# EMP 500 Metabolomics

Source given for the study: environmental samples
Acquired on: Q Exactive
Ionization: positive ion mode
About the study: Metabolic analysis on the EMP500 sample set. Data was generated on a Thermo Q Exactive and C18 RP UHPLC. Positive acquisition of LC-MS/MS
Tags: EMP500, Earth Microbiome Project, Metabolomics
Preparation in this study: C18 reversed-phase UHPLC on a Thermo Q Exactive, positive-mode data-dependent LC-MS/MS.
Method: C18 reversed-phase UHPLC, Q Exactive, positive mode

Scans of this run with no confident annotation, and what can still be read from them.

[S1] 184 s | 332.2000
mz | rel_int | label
332.1998 | 100 | C23H26NO+ precursor
201.1309 | 16 | 
315.1791 | 7 | 
290.1535 | 7 | C20H20NO+ (loss of C3H6)
95.0855 | 4 | C7H11+
314.1913 | 4 | C23H24N+ (loss of H2O)
309.0368 | 4 | 
101.0421 | 3 | 
317.1775 | 3 | C22H23NO+•
109.1012 | 3 | C8H13+
-> Ion formula probably C23H26NO+. This scan alone may not settle the call.

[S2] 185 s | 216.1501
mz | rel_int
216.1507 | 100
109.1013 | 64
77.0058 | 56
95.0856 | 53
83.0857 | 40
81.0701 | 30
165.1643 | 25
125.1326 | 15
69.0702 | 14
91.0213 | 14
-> Likely formula C12H22OS ([M+H]+, ion C12H23OS+). What was isolated is the M+1 isotope of that ion.

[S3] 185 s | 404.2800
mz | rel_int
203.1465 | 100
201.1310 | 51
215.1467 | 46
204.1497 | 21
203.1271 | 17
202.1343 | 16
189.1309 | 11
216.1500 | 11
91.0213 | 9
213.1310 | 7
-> Ion formula probably C24H38NO4+. Another ion of the same compound would help confirm this. Some main peaks are unassigned, so the spectrum may be mixed.

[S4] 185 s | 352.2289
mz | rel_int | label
352.2276 | 100 | C23H30NO2+ precursor
334.2162 | 16 | C23H28NO+ (loss of H2O)
177.1309 | 8 | 
266.1534 | 4 | C18H20NO+ (loss of C5H10O)
294.1852 | 4 | C20H24NO+ (loss of C3H6O)
252.1381 | 4 | C17H18NO+ (loss of C6H12O)
280.1688 | 3 | C19H22NO+ (loss of C4H8O)
175.1152 | 3 | 
189.1305 | 3 | 
113.0960 | 2 | C7H13O+
-> Ion formula probably C23H30NO2+.

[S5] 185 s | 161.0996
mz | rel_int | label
161.0996 | 100 | C8H17OS+ precursor
69.0703 | 59 | C5H9+ (loss of C3H8OS)
77.0058 | 31 | C2H5OS+ (loss of C6H12)
62.9903 | 9 | CH3OS+ (loss of C7H14)
91.0213 | 9 | C3H7OS+ (loss of C5H10)
111.1169 | 8 | C8H15+ (loss of H2OS)
57.0704 | 6 | C4H9+ (loss of C4H8OS)
55.0547 | 6 | C4H7+ (loss of C4H10OS)
109.1012 | 5 | C8H13+ (loss of H4OS)
83.0857 | 4 | C6H11+ (loss of C2H6OS)
-> Likely formula C8H16OS ([M+H]+, ion C8H17OS+).
Possible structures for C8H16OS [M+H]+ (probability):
1-sulfinyloctane, CCCCCCCC=S=O 0.22
3-butyl-1-oxido-2,3,4,5-tetrahydrothiophen-1-ium, CCCCC1CC[S+]([O-])C1 0.04
2,4,6-trimethylthiane 1-oxide, CC1CC(C)S(=O)C(C)C1 0.04
none of these 0.70

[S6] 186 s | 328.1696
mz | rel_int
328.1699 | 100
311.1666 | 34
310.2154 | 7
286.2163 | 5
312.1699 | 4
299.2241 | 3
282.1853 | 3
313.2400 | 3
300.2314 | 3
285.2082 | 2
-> Tentative formulas, best first: C23H22NO+ (score 0.15, explains 38%). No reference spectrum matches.

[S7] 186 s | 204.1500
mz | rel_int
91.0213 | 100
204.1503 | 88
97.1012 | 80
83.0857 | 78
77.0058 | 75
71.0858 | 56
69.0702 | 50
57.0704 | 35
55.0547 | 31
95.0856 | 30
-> The ion is C11H23OS+. What was isolated is the M+1 isotope of that ion.

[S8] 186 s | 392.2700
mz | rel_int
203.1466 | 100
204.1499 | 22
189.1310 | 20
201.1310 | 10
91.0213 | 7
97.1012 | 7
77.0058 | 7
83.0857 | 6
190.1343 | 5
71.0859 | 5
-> Low-mass fragments fit 97.1012 C7H13+, 83.0857 C6H11+, 71.0859 C5H11+. No formula scored well. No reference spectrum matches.

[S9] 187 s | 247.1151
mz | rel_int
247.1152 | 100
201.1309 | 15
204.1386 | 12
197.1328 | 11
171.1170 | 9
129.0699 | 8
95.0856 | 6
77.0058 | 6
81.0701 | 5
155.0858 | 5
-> Low-mass fragments fit 171.1170 C13H15+, 155.0858 C12H11+, 129.0699 C10H9+, 95.0856 C7H11+, 81.0701 C6H9+. No formula scored well. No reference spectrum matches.

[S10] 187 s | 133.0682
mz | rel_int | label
133.0683 | 100 | C6H13OS+ precursor
77.0059 | 34 | C2H5OS+ (loss of C4H8)
83.0857 | 31 | C6H11+ (loss of H2OS)
62.9904 | 30 | CH3OS+ (loss of C5H10)
55.0548 | 24 | C4H7+ (loss of C2H6OS)
81.0701 | 8 | C6H9+ (loss of H4OS)
74.9313 | 6 | 
71.0859 | 5 | C5H11+ (loss of CH2OS)
73.0110 | 5 | C3H5S+ (loss of C3H8O)
91.0213 | 4 | C3H7OS+ (loss of C3H6)
-> Likely formula C6H12OS ([M+H]+, ion C6H13OS+).
Possible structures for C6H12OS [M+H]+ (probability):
1-sulfinylhexane, CCCCCC=S=O 0.37
3-methyl-1-sulfinylpentane, CCC(C)CC=S=O 0.14
none of these 0.49

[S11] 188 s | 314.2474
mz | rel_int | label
314.2467 | 100 | C21H32NO+ precursor
299.2239 | 12 | C20H29NO+•
291.0935 | 12 | 
285.2083 | 11 | C19H27NO+•
272.2007 | 9 | C18H26NO+ (loss of C3H6)
286.2158 | 4 | C19H28NO+ (loss of C2H4)
271.1925 | 4 | C18H25NO+•
101.0420 | 4 | 
206.1541 | 4 | C13H20NO+ (loss of C8H12)
296.1637 | 4 | 
-> Ion formula probably C21H32NO+.
Possible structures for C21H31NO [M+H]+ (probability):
2-methyl-2-(4-methylpent-3-enyl)-7-pentylchromen-5-amine, CCCCCc1cc(N)c2c(c1)OC(C)(CCC=C(C)C)C=C2 0.13
none of these 0.87

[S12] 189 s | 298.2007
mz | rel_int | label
76.0396 | 100 | C2H6NO2+
187.1483 | 82 | C14H19+ (loss of C2H9NO4)
95.0856 | 52 | C7H11+
121.1012 | 46 | C9H13+ (loss of C7H15NO4)
205.1589 | 41 | C14H21O+ (loss of C2H7NO3)
107.0856 | 36 | C8H11+ (loss of C8H17NO4)
147.1169 | 35 | C11H15+ (loss of C5H13NO4)
81.0701 | 33 | C6H9+
145.1013 | 28 | C11H13+ (loss of C5H15NO4)
93.0699 | 28 | C7H9+
-> Tentatively the lipid FA 14:2;O amide of glycine (C16H27NO4, [M+H]+).

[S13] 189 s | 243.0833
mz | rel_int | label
243.0837 | 100 | C15H15OS+ precursor
201.1308 | 71 | 
225.0735 | 53 | C15H13S+ (loss of H2O)
210.0499 | 29 | C14H10S+•
202.1342 | 19 | 
226.0808 | 16 | C15H14S+•
197.0420 | 12 | C13H9S+ (loss of C2H6O)
95.0855 | 12 | C7H11+ (loss of C8H4OS)
137.0421 | 11 | C8H9S+ (loss of C7H6O)
192.0934 | 10 | C15H12+•
-> Ion formula probably C15H15OS+. This scan alone may not settle the call.

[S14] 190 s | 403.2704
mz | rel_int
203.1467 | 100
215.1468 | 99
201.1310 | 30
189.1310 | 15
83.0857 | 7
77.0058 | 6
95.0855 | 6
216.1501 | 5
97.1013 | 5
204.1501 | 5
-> Tentative formulas, best first: C22H43O2S2+ (score 0.66, explains 100%). Top candidate: [M+H]+ of C22H42O2S2. Under C22H43O2S2+: assigned ions: 215.1468 C12H23OS+, 203.1467 C11H23OS+, 201.1310 C11H21OS+, 189.1310 C10H21OS+, 97.1013 C7H13+, 95.0855 C7H11+, 83.0857 C6H11+, 77.0058 C2H5OS+. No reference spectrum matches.

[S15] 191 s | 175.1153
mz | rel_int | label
175.1153 | 100 | C9H19OS+ precursor
69.0702 | 45 | C5H9+ (loss of C4H10OS)
77.0058 | 29 | C2H5OS+ (loss of C7H14)
83.0857 | 21 | C6H11+ (loss of C3H8OS)
57.0704 | 11 | C4H9+ (loss of C5H10OS)
62.9903 | 8 | CH3OS+ (loss of C8H16)
91.0213 | 8 | C3H7OS+ (loss of C6H12)
151.9378 | 8 | 
55.0547 | 7 | C4H7+ (loss of C5H12OS)
81.0701 | 7 | C6H9+ (loss of C3H10OS)
-> Likely formula C9H18OS ([M+H]+, ion C9H19OS+).

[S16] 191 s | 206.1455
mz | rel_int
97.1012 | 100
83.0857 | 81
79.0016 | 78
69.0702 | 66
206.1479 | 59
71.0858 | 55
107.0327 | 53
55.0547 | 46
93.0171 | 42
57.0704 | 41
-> No formula scored well. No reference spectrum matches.

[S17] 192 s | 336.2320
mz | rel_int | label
336.2321 | 100 | C23H30NO+ precursor
203.1467 | 11 | 
294.1847 | 9 | C20H24NO+ (loss of C3H6)
321.2087 | 7 | C22H27NO+•
112.1122 | 4 | C7H14N+
95.0855 | 4 | C7H11+
147.0838 | 3 | 
307.1925 | 3 | C21H25NO+•
308.2001 | 3 | C21H26NO+ (loss of C2H4)
204.1510 | 3 | 
-> Ion formula probably C23H30NO+. This scan alone may not settle the call.

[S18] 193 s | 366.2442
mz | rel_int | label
366.2432 | 100 | C24H32NO2+ precursor
348.2326 | 14 | C24H30NO+ (loss of H2O)
294.1846 | 4 | C20H24NO+ (loss of C4H8O)
203.1465 | 4 | 
308.1992 | 4 | C21H26NO+ (loss of C3H6O)
280.1697 | 3 | C19H22NO+ (loss of C5H10O)
266.1542 | 2 | C18H20NO+ (loss of C6H12O)
205.1411 | 2 | 
334.2166 | 2 | C23H28NO+ (loss of CH4O)
95.0856 | 2 | C7H11+
-> Ion formula probably C24H32NO2+.

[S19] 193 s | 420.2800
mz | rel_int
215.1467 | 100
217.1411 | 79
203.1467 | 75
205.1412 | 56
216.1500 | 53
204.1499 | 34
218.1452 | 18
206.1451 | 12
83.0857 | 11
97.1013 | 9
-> Low-mass fragments fit 97.1013 C7H13+, 83.0857 C6H11+. No formula scored well. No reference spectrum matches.

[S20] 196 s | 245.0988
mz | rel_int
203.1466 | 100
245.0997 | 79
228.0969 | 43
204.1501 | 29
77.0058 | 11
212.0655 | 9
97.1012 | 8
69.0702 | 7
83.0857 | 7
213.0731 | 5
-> Low-mass fragments fit 83.0857 C6H11+, 69.0702 C5H9+. No formula scored well. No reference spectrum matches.

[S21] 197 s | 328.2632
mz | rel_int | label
328.2630 | 100 | C22H34NO+ precursor
286.2163 | 16 | C19H28NO+ (loss of C3H6)
305.1090 | 15 | 
313.2395 | 11 | C21H31NO+•
299.2237 | 11 | C20H29NO+•
101.0710 | 8 | 
285.2085 | 7 | C19H27NO+•
310.2158 | 5 | 
95.0856 | 5 | C7H11+
272.2006 | 4 | C18H26NO+ (loss of C4H8)
-> Ion formula probably C22H34NO+.
Possible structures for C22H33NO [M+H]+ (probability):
CCOc1c(C(C)C)cc2c(c1C(C)C)C=CC1(CCCCC1)N2 0.37
CCNC(=O)C=C(C)C=CC=C(C)C=CC1=C(C)CCCC1(C)C 0.07
none of these 0.56

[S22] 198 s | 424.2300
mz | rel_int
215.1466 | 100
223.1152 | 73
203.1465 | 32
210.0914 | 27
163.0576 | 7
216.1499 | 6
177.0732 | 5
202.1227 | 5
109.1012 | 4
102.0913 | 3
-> Tentative formulas, best first: C26H34NO2S+ (score 0.13, explains 98%). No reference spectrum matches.

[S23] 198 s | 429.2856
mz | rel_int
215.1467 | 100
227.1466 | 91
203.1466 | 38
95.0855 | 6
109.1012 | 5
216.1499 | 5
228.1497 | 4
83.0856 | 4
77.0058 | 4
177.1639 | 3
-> The ion at 215.1467 would be the monomer if this is a proton-bound dimer. Low-mass fragments fit 95.0855 C7H11+. Tentative formulas, best first: C24H45O2S2+ (score 0.19, explains 98%). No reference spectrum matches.

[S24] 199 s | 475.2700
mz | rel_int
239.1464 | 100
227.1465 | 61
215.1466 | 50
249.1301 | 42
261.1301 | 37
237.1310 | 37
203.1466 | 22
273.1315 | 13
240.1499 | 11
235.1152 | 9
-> Ion formula probably C27H39O7+. This scan alone may not settle the call. Some main peaks are unassigned, so the spectrum may be mixed.

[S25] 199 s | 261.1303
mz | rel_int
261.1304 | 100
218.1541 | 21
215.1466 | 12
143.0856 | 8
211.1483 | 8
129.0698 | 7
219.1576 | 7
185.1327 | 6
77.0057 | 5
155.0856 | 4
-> Ion formula probably C10H22NaO6+. Another ion of the same compound would help confirm this.

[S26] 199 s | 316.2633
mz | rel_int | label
316.2629 | 100 | C21H34NO+ precursor
274.2162 | 35 | C18H28NO+ (loss of C3H6)
287.2239 | 19 | C19H29NO+•
298.1560 | 14 | 
273.2082 | 13 | C18H27NO+•
301.2395 | 12 | C20H31NO+•
260.2001 | 11 | C17H26NO+ (loss of C4H8)
176.1070 | 9 | C11H14NO+ (loss of C10H20)
288.2310 | 8 | C19H30NO+ (loss of C2H4)
259.1926 | 8 | C17H25NO+•
-> Likely formula C21H33NO ([M+H]+, ion C21H34NO+).

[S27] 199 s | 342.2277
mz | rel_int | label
189.1122 | 100 | C9H17O4+ (loss of C9H15NO)
95.0855 | 62 | C7H11+
249.1847 | 57 | C16H25O2+ (loss of C2H7NO3)
76.0395 | 54 | C2H6NO2+
125.0961 | 54 | C8H13O+
182.1176 | 43 | C10H16NO2+ (loss of C8H16O3)
97.1012 | 37 | C7H13+
268.1905 | 31 | C15H26NO3+ (loss of C3H6O2)
193.1586 | 29 | C13H21O+ (loss of C5H11NO4)
228.1230 | 28 | C11H18NO4+ (loss of C7H14O)
-> Tentatively the lipid FA 16:2;O2 amide of glycine (C18H31NO5, [M+H]+).

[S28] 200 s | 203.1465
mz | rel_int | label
203.1466 | 100 | C11H23OS+ precursor
77.0058 | 27 | C2H5OS+ (loss of C9H18)
97.1012 | 24 | C7H13+ (loss of C4H10OS)
69.0702 | 22 | C5H9+ (loss of C6H14OS)
83.0856 | 21 | C6H11+ (loss of C5H12OS)
71.0858 | 15 | C5H11+ (loss of C6H12OS)
55.0547 | 14 | C4H7+ (loss of C7H16OS)
91.0212 | 11 | C3H7OS+ (loss of C8H16)
57.0703 | 9 | C4H9+ (loss of C7H14OS)
62.9903 | 9 | CH3OS+ (loss of C10H20)
-> Likely formula C11H22OS ([M+H]+, ion C11H23OS+).

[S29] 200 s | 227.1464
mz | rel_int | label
227.1466 | 100 | C13H23OS+ precursor
95.0855 | 11 | C7H11+ (loss of C6H12OS)
177.1639 | 10 | C13H21+ (loss of H2OS)
81.0700 | 6 | C6H9+ (loss of C7H14OS)
121.1012 | 5 | C9H13+ (loss of C4H10OS)
77.0058 | 3 | C2H5OS+ (loss of C11H18)
109.1012 | 3 | C8H13+ (loss of C5H10OS)
135.1169 | 3 | C10H15+ (loss of C3H8OS)
107.0855 | 3 | C8H11+ (loss of C5H12OS)
151.1482 | 2 | C11H19+ (loss of C2H4OS)
-> Likely formula C13H22OS ([M+H]+, ion C13H23OS+).

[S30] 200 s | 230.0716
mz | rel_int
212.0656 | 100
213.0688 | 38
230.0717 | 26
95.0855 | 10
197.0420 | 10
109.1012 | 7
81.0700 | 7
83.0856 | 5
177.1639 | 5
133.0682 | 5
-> No formula scored well. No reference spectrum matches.
